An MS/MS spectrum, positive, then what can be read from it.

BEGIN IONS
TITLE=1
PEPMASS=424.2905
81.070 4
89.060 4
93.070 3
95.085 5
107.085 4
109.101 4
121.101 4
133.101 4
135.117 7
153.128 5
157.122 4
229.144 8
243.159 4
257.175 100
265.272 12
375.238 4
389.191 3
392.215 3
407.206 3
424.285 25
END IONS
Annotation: By mass alone: 135.117 C10H15+. Ranked ion formulas (unconfirmed): C20H42NO8+ (score 0.09, explains 58%). RT = 553 s

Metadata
Source given for the study: environmental samples
Instrument: Q Exactive
Study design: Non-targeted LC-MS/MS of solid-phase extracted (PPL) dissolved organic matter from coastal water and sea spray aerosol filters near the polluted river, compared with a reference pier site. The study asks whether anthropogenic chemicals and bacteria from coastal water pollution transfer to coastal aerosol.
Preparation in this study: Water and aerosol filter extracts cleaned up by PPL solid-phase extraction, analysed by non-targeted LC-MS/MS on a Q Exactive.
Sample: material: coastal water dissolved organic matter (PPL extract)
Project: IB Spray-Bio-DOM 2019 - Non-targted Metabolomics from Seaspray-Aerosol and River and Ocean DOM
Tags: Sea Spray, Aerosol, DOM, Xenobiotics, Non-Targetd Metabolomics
